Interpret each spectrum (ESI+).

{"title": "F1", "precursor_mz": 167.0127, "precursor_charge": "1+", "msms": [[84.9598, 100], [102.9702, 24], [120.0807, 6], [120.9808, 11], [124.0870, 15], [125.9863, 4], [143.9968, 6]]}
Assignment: Reads as calcium adduct ion (CaC5H7N2O2+). Retention time: 276 s.

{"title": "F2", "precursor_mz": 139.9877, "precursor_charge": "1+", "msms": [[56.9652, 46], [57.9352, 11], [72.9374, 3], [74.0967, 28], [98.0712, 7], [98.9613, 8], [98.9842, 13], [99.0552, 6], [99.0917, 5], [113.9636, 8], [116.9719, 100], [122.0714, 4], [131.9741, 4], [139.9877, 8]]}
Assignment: Likely inorganic or metal-containing ion. Retention time: 275 s.

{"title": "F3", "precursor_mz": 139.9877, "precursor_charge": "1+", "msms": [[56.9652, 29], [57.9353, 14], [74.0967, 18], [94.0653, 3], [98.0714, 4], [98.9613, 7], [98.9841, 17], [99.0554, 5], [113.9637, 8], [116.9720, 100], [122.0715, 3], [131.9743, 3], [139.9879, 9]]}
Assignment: Likely inorganic or metal-containing ion. Retention time: 285 s.

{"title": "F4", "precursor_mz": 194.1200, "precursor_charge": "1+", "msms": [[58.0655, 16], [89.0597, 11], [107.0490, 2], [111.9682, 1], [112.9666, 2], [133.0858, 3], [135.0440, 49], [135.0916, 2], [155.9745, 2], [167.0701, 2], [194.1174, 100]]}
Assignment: Ion C11H16NO2+, likely [M+H]+ of C11H15NO2; structure open. Retention time: 291 s.
Assigned peaks: 58.0655 C3H8N+ | 107.0490 C7H7O+ (loss of C4H9NO) | 135.0440 C8H7O2+ (loss of C3H9N) | 194.1174 C11H16NO2+ (precursor)
Candidates for C11H15NO2 [M+H]+, with the chance of each: Butyl 4-aminobenzoate, CCCCOC(=O)c1ccc(N)cc1: 0.20 | pentyl pyridine-4-carboxylate, CCCCCOC(=O)c1ccncc1: 0.04 | none of these: 0.76

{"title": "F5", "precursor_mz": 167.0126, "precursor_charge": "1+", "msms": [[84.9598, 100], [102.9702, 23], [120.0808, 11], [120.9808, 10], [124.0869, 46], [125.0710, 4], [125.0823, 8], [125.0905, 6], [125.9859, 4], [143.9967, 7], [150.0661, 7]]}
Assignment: Likely inorganic or metal-containing ion. Retention time: 299 s.

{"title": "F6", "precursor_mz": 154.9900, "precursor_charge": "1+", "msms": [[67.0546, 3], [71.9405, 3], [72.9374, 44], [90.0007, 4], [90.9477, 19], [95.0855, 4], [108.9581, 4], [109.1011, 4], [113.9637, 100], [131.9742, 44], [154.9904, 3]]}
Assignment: Likely inorganic or metal-containing ion. Retention time: 263 s.

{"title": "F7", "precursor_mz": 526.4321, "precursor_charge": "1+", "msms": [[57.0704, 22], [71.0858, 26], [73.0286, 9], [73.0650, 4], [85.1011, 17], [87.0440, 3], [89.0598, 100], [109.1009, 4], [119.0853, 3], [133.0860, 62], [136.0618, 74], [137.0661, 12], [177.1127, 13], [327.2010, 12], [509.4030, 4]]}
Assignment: Tentatively CCCCCCCCCCCCCOCCOCCOCCOCCOCCOCCOCCO or a related isomer (C27H56O8, [M+NH4]+). Class: Organooxygen compounds. Retention time: 311 s.
Assigned peaks: 57.0704 C4H9+ | 71.0858 C5H11+ | 73.0286 C3H5O2+ | 85.1011 C6H13+ | 327.2010 C14H31O8+
Candidates for C27H56O8 [M+NH4]+, with the chance of each: CCCCCCCCCCCCCOCCOCCOCCOCCOCCOCCOCCO: 0.67 | CC(C)CCCCCCCCCCOCCOCCOCCOCCOCCOCCOCCO: 0.04 | none of these: 0.29

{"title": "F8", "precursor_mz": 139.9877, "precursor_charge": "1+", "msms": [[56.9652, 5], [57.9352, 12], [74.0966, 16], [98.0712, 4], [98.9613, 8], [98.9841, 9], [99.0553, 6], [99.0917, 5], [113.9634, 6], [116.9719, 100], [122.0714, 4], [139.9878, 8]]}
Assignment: Reads as nickel adduct ion (NiC4H6N2+). Retention time: 308 s.

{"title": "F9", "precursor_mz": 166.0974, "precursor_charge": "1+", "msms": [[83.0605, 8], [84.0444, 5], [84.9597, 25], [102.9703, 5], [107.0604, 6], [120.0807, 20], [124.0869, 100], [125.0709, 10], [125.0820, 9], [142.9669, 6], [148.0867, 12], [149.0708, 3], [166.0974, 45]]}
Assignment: Ion C8H12N3O+, likely [M+H]+ of C8H11N3O; structure open. Retention time: 313 s.
Assigned peaks: 83.0605 C4H7N2+ (loss of C4H5NO) | 84.0444 C4H6NO+ (loss of C4H6N2) | 107.0604 C6H7N2+ (loss of C2H5NO) | 124.0869 C6H10N3+ (loss of C2H2O) | 125.0709 C6H9N2O+ (loss of C2H3N) | 148.0867 C8H10N3+ (loss of H2O) | 166.0974 C8H12N3O+ (precursor)

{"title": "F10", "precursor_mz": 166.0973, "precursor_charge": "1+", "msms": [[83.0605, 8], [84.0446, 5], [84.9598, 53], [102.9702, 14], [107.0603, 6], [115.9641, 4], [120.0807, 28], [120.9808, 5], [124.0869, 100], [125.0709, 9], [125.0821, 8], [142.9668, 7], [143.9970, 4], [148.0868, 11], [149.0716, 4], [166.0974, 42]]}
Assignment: Ion C8H12N3O+, likely [M+H]+ of C8H11N3O; structure open. Retention time: 301 s.
Assigned peaks: 83.0605 C4H7N2+ (loss of C4H5NO) | 84.0446 C4H6NO+ (loss of C4H6N2) | 107.0603 C6H7N2+ (loss of C2H5NO) | 124.0869 C6H10N3+ (loss of C2H2O) | 125.0709 C6H9N2O+ (loss of C2H3N) | 148.0868 C8H10N3+ (loss of H2O) | 149.0716 C8H9N2O+ (loss of NH3) | 166.0974 C8H12N3O+ (precursor)

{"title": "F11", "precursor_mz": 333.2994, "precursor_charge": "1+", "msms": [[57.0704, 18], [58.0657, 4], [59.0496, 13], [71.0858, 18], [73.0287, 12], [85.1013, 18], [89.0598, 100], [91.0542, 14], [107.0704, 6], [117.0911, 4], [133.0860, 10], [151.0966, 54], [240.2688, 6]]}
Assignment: Tentatively 2-[2-(2-tridecoxyethoxy)ethoxy]ethanol, CCCCCCCCCCCCCOCCOCCOCCO or a related isomer (C19H40O4, [M+H]+). Class: Organooxygen compounds. Retention time: 310 s.
Assigned peaks: 57.0704 C4H9+ | 59.0496 C3H7O+ | 71.0858 C5H11+ | 73.0287 C3H5O2+ | 85.1013 C6H13+ | 91.0542 C7H7+ | 107.0704 C4H11O3+ | 117.0911 C6H13O2+ | 151.0966 C6H15O4+
Candidates for C19H40O4 [M+H]+, with the chance of each: 2-[2-(2-tridecoxyethoxy)ethoxy]ethanol, CCCCCCCCCCCCCOCCOCCOCCO: 0.62 | 2-[2-[2-(11-methyldodecoxy)ethoxy]ethoxy]ethanol, CC(C)CCCCCCCCCCOCCOCCOCCO: 0.04 | none of these: 0.34

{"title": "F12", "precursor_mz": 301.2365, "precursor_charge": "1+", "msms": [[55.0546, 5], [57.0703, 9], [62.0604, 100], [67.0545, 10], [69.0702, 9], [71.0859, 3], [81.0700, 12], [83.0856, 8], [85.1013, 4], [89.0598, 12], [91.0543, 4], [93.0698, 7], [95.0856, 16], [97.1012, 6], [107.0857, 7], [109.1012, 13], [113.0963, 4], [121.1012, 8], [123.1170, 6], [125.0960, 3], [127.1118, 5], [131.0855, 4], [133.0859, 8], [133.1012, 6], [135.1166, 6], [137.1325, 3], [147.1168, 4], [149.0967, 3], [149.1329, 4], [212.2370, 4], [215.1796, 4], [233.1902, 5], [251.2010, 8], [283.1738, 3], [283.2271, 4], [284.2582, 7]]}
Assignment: Ion formula probably C17H33O4+. Much of the strong signal is not assigned to this ion. Retention time: 261 s.

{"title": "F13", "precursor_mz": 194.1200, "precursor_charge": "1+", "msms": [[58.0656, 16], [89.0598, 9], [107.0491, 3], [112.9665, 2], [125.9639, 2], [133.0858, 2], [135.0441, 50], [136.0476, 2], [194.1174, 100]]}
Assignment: Ion C11H16NO2+, likely [M+H]+ of C11H15NO2; structure open. Retention time: 302 s.
Assigned peaks: 58.0656 C3H8N+ | 107.0491 C7H7O+ (loss of C4H9NO) | 135.0441 C8H7O2+ (loss of C3H9N) | 194.1174 C11H16NO2+ (precursor)
Candidates for C11H15NO2 [M+H]+, with the chance of each: Butyl 4-aminobenzoate, CCCCOC(=O)c1ccc(N)cc1: 0.20 | pentyl pyridine-4-carboxylate, CCCCCOC(=O)c1ccncc1: 0.04 | none of these: 0.76

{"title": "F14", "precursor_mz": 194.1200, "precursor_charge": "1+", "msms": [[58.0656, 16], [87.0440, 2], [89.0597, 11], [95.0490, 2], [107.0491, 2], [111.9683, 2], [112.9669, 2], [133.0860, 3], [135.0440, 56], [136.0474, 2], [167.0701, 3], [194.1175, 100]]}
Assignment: Ion C11H16NO2+, likely [M+H]+ of C11H15NO2; structure open. Retention time: 277 s.
Assigned peaks: 58.0656 C3H8N+ | 135.0440 C8H7O2+ (loss of C3H9N) | 194.1175 C11H16NO2+ (precursor)
Candidates for C11H15NO2 [M+H]+, with the chance of each: Butyl 4-aminobenzoate, CCCCOC(=O)c1ccc(N)cc1: 0.20 | pentyl pyridine-4-carboxylate, CCCCCOC(=O)c1ccncc1: 0.04 | none of these: 0.76

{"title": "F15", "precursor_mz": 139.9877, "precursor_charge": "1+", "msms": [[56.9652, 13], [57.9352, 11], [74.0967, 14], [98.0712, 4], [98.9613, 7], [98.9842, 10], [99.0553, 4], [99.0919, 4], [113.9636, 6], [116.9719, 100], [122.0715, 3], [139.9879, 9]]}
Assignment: Reads as nickel adduct ion (NiC4H6N2+). Retention time: 297 s.

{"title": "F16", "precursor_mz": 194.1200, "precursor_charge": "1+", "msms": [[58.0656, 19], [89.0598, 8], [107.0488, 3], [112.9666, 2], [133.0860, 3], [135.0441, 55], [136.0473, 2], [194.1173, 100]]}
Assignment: Ion C11H16NO2+, likely [M+H]+ of C11H15NO2; structure open. Retention time: 313 s.
Assigned peaks: 58.0656 C3H8N+ | 107.0488 C7H7O+ (loss of C4H9NO) | 135.0441 C8H7O2+ (loss of C3H9N) | 194.1173 C11H16NO2+ (precursor)
Candidates for C11H15NO2 [M+H]+, with the chance of each: Butyl 4-aminobenzoate, CCCCOC(=O)c1ccc(N)cc1: 0.20 | pentyl pyridine-4-carboxylate, CCCCCOC(=O)c1ccncc1: 0.04 | none of these: 0.76

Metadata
Source given for the study: environmental samples
Mass spectrometer: Q Exactive
Preparation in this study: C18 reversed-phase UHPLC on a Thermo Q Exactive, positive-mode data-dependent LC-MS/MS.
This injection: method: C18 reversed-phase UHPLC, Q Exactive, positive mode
Dataset: EMP 500 Metabolomics
